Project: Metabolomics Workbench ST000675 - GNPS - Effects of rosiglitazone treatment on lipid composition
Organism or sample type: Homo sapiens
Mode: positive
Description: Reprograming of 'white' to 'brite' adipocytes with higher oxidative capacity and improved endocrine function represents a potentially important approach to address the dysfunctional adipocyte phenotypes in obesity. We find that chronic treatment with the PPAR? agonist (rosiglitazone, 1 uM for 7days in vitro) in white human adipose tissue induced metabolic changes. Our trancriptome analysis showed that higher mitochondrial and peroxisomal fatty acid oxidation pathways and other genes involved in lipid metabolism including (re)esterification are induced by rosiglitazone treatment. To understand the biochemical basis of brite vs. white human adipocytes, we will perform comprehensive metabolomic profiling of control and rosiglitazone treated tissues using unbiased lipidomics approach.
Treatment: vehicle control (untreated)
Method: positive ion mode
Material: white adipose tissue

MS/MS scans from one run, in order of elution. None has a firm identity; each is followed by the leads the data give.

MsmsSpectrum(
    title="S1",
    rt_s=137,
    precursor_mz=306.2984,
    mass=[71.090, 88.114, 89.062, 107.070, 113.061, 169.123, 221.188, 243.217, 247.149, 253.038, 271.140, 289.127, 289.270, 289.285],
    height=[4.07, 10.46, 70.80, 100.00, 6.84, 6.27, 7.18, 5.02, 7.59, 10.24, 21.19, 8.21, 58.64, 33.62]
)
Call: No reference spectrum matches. No formula scored well. Small ions: 107.070 C4H11O3+.

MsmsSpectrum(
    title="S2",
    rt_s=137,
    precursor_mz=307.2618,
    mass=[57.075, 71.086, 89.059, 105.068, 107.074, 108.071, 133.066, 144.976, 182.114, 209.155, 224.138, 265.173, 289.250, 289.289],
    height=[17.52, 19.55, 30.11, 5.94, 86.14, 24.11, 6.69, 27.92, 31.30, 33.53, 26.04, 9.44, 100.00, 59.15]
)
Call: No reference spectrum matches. No formula scored well. Small ions: 89.059 C4H9O2+, 71.086 C5H11+. Commonly read as 89.059 (polyethylene glycol unit), though other structures fit.

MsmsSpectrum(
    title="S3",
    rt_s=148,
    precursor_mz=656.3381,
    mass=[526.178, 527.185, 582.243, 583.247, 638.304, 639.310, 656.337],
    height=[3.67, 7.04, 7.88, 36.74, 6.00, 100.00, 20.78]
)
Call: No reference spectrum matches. Tentative formulas, best first: C34H51NNaO10+ (100% of fragment height); C37H48F2NO7+ (100% of fragment height). Mass differences fit NH3 to 639.310.

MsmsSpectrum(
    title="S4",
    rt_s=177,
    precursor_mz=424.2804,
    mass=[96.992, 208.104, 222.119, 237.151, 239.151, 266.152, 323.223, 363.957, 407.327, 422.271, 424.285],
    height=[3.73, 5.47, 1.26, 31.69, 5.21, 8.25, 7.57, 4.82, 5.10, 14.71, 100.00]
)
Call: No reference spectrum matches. Tentative formulas, best first: C27H38NO3+ (71% of fragment height).

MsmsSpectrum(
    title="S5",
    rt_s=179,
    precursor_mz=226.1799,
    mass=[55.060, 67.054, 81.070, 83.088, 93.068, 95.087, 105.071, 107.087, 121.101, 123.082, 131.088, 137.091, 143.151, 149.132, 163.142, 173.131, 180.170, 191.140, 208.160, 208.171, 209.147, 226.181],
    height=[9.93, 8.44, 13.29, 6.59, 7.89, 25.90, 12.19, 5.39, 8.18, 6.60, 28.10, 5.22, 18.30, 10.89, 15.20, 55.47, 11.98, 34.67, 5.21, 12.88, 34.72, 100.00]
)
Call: The ion is C13H24NO2+. This ion alone may not settle the call.

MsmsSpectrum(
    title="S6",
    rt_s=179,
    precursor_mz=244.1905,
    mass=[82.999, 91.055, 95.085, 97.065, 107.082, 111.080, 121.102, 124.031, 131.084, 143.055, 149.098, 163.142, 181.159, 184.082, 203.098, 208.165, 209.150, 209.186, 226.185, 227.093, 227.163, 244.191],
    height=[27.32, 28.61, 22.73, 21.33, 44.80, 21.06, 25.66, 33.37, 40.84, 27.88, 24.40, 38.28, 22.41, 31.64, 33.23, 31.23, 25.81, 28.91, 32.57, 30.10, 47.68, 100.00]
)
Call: The ion is C13H26NO3+. Some main peaks are unassigned, so the spectrum may be mixed.

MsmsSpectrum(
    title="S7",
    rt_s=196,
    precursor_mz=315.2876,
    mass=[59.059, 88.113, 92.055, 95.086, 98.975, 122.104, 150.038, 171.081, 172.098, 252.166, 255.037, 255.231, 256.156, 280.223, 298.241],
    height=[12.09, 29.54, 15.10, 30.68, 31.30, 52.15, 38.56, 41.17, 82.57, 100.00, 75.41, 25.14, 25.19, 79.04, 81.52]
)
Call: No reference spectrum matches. No formula scored well. Small ions: 95.086 C7H11+, 88.113 C5H14N+, 59.059 C2H7N2+.

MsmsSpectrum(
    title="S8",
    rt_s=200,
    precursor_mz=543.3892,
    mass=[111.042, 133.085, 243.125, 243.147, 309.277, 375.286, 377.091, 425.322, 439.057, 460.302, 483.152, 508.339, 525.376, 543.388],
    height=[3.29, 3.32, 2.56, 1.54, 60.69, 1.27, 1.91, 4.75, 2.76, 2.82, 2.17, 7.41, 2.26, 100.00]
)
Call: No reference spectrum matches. Tentative formulas, best first: C31H51N4O4+ (80% of fragment height).

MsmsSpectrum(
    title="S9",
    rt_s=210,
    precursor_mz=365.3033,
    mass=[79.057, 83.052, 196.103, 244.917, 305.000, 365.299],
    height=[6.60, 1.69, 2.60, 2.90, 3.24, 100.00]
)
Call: Tentative composition C21H42NaO3+. This ion alone may not settle the call.

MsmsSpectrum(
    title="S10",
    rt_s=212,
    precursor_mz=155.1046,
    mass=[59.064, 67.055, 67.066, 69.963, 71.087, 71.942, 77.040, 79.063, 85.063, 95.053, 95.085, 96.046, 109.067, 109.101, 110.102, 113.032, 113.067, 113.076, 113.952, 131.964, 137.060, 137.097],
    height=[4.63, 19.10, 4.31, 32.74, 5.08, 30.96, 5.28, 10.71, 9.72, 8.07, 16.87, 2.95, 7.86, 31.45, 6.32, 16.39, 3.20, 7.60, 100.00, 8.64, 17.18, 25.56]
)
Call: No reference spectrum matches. No formula scored well. Mass differences fit C2H4O2 to 95.085.

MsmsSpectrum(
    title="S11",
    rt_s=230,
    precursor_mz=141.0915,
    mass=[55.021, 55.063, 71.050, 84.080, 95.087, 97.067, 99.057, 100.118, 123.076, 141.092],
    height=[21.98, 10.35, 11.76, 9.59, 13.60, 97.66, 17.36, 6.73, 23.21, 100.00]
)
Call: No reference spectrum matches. No formula scored well. Mass differences fit CH2O2 to 95.087. Small ions: 71.050 C4H7O+.

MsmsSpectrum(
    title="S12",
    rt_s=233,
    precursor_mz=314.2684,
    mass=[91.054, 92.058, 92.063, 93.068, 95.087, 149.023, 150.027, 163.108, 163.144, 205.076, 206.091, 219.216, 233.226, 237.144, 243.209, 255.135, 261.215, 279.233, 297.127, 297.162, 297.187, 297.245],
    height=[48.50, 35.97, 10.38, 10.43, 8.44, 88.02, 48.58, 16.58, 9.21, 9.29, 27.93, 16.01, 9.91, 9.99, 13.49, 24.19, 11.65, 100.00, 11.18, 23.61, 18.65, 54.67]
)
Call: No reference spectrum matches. No formula scored well. Mass differences fit H2O + NH3 to 279.233. Small ions: 91.054 C7H7+. Commonly read as 91.054 (benzyl or tropylium), though other structures fit.

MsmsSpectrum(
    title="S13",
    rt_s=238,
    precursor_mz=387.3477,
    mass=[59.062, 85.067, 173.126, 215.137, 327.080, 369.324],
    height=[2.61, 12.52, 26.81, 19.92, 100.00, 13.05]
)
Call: Tentative composition C23H47O4+. A better scan would help confirm this. Some main peaks are unassigned, so the spectrum may be mixed.

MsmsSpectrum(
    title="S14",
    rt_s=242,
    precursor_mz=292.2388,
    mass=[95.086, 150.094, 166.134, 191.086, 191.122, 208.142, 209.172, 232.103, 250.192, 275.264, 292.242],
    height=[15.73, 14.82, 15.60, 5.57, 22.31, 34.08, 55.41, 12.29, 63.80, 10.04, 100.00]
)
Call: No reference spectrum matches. No formula scored well. Mass differences fit C3H6 to 250.192. Small ions: 95.086 C7H11+.

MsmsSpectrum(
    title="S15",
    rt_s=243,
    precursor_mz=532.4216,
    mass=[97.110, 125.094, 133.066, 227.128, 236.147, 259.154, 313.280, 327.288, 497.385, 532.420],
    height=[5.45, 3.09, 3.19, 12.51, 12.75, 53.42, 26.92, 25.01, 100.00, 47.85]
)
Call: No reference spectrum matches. Tentative formulas, best first: C29H58NO7+ (73% of fragment height). Mass differences fit H2O + NH3 to 497.385.
